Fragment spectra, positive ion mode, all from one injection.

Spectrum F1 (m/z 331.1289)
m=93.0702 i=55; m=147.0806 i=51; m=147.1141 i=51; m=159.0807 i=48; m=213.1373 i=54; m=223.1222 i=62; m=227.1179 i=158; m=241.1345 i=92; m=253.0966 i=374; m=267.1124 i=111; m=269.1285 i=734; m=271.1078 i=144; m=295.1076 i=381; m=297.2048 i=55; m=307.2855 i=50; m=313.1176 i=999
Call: Neutral losses: 2 H2O to 295.1076, C2H4O2 to 271.1078, CH2O2 + H2O to 267.1124. Fragments: 295.1076 C17H15N2O3+, 269.1285 C16H17N2O2+, 227.1179 C14H15N2O+. Ion C17H19N2O5+, likely [M+H]+ of C17H18N2O5; structure open. tR 7.5 min.

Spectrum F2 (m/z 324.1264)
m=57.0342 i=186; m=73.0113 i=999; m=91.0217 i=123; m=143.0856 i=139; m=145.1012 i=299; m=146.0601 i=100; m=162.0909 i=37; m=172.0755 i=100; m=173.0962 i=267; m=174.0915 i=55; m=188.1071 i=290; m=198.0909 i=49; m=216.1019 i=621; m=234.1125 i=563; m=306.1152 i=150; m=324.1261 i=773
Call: Peaks explained: 234.1125 C13H16NO3+, 216.1019 C13H14NO2+, 188.1071 C12H14NO+, 173.0962 C12H13O+, 145.1012 C11H13+, 73.0113 C3H5S+. Tentative composition C16H22NO4S+. Confidence 0.81. tR 7.7 min.

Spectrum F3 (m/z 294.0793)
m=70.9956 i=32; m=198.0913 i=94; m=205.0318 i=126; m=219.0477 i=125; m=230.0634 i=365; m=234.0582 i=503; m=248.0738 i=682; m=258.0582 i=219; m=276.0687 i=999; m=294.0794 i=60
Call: Neutral losses: H2O to 276.0687, CH2O2 to 248.0738, C2H4O2 to 234.0582, CH2O2 + H2O to 230.0634. Fragment formulas: 276.0687 C14H14NO3S+, 258.0582 C14H12NO2S+, 248.0738 C13H14NO2S+, 234.0582 C12H12NO2S+, 230.0634 C13H12NOS+, 205.0318 C11H9O2S+. Ion C14H16NO4S+, likely [M+H]+ of C14H15NO4S; structure open. Confidence 0.86. tR 7.8 min.

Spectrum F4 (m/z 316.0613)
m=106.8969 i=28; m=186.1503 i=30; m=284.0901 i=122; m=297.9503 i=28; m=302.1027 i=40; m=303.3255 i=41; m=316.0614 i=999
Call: The ion is C14H15NNaO4S+. This ion alone may not settle the call. tR 7.8 min.

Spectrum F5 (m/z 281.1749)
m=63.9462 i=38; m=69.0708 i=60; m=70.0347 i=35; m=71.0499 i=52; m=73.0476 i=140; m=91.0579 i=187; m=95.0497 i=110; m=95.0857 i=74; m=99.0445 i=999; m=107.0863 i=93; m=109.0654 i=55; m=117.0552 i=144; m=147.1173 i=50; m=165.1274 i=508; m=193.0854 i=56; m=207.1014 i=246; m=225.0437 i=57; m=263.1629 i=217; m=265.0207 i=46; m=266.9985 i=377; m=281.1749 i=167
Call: Peaks explained: 165.1274 C11H17O+, 99.0445 C5H7O2+. Ion C16H25O4+, likely [M+H]+ of C16H24O4; structure open. Confidence 0.74. tR 8.0 min.

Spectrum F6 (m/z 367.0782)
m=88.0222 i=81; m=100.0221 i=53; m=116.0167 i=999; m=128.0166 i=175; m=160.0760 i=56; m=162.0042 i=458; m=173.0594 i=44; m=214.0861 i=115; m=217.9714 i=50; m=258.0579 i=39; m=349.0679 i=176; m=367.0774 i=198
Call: Neutral losses: H2O to 349.0679. Assigned ions: 349.0679 C16H17N2O3S2+, 214.0861 C13H12NO2+, 162.0042 C5H8NOS2+, 128.0166 C5H6NOS+, 116.0167 C4H6NOS+, 88.0222 C3H6NS+. Ion C16H19N2O4S2+, likely [M+H]+ of C16H18N2O4S2; structure open. Confidence 0.74. tR 8.0 min.

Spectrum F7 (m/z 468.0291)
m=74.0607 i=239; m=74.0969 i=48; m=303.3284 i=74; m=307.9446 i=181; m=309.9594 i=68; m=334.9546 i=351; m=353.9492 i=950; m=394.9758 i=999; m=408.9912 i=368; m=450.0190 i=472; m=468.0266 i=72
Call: Neutral losses: H2O to 450.0190. Small ions: 74.0607 C3H8NO+. tR 8.0 min.

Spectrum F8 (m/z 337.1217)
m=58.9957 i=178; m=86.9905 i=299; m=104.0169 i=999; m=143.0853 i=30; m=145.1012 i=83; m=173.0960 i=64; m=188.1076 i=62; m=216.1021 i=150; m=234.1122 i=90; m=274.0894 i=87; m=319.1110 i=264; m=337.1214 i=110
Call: Neutral losses: H2O to 319.1110. Assigned ions: 319.1110 C16H19N2O3S+, 104.0169 C3H6NOS+, 86.9905 C3H3OS+, 58.9957 C2H3S+. Tentative composition C16H21N2O4S+. Confidence 0.60. tR 8.1 min.

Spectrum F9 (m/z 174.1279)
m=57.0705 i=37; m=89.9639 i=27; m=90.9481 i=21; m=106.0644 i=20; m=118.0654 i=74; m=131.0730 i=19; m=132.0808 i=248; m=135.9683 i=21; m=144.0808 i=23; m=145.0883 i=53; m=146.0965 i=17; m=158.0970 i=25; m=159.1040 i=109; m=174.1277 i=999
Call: Neutral losses: C3H6 to 132.0808, C4H8 to 118.0654. Assigned ions: 132.0808 C9H10N+, 118.0654 C8H8N+. Tentatively 2,2,4-Trimethyl-1,2-dihydroquinoline, CC1=CC(C)(C)Nc2ccccc21 (C12H15N, [M+H]+). Confidence 0.62. tR 8.3 min.
Possible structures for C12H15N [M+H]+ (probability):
- 2,2,4-Trimethyl-1,2-dihydroquinoline, CC1=CC(C)(C)Nc2ccccc21 62%
- 3-tert-butyl-1H-indole, CC(C)(C)c1c[nH]c2ccccc12 6%
- 2-tert-butyl-3H-indole, CC(C)(C)C1=Nc2ccccc2C1 4%
- other 28%

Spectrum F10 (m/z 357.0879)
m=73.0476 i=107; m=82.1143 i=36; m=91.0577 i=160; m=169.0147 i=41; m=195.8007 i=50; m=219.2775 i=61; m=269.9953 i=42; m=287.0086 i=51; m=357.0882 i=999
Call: Tentative composition C16H18N2NaO4S+. This ion alone may not settle the call. tR 8.3 min.

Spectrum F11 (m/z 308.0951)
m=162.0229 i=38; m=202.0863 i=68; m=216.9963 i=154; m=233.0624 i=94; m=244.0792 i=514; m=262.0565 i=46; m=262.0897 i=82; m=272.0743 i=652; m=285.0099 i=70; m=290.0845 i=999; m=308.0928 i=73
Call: Neutral losses: H2O to 290.0845, 2 H2O to 272.0743, CH2O2 + H2O to 244.0792. Fragment formulas: 290.0845 C15H16NO3S+, 272.0743 C15H14NO2S+, 262.0897 C14H16NO2S+, 244.0792 C14H14NOS+. Ion C15H18NO4S+, likely [M+H]+ of C15H17NO4S; structure open. Confidence 0.81. tR 8.3 min.

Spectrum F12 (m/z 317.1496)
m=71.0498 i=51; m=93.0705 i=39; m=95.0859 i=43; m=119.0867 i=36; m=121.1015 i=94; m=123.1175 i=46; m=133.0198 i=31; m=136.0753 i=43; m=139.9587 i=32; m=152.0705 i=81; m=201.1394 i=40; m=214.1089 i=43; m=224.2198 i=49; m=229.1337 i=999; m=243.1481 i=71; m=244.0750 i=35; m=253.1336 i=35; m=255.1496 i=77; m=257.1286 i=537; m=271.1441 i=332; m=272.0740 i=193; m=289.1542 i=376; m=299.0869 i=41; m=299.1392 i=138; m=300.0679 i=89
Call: Neutral losses: H2O to 299.1392, CH2O2 to 271.1441, C2H4O2 to 257.1286. Main product ions: 299.1392 C17H19N2O3+, 271.1441 C16H19N2O2+, 257.1286 C15H17N2O2+, 229.1337 C14H17N2O+. Ion C17H21N2O4+, likely [M+H]+ of C17H20N2O4; structure open. Likely class: Tetrapyrroles and derivatives. Confidence 0.83. tR 8.4 min.
Possible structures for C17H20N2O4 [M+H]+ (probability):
- CCC1=C(C)C(=O)NC1=Cc1[nH]c(C=O)c(CCC(=O)O)c1C (in silico) 11%
- CCC1=C(C)C(=Cc2[nH]c(C=O)c(CCC(=O)O)c2C)NC1=O (in silico) 5%
- other 84%

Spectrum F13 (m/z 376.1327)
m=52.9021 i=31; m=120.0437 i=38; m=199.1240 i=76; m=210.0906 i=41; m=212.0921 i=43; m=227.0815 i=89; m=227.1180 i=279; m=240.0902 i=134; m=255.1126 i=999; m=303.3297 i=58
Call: Ion C18H22N3O4S+, likely [M+H]+ of C18H21N3O4S; structure open. Confidence 0.81. tR 8.4 min.

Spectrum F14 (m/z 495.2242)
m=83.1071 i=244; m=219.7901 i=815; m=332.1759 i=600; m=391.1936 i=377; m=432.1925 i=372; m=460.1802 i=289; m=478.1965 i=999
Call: Peaks explained: 432.1925 C25H26N3O4+, 332.1759 C21H22N3O+. Tentative composition C26H31N4O6+. tR 8.4 min.

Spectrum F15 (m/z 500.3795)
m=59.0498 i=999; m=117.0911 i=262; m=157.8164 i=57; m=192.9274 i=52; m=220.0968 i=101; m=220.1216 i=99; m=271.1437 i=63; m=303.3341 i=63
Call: Peaks explained: 117.0911 C6H13O2+, 59.0498 C3H7O+. Tentatively PPG (8), CC(O)COC(C)COC(C)COC(C)COC(C)COC(C)COC(C)COC(C)CO (C24H50O9, [M+NH4]+). Likely class: Organooxygen compounds. Confidence 0.69. tR 8.5 min.
Possible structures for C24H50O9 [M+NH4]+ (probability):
- PPG (8), CC(O)COC(C)COC(C)COC(C)COC(C)COC(C)COC(C)COC(C)CO 69%
- other 31%

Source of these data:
Sample origin: Stanieria cyanosphaera SAG 33.87
Instrument: Q Exactive HF
Method: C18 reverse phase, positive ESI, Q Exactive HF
Material: culture supernatant (SPE)
Extract: solid-phase extraction of supernatant
Title: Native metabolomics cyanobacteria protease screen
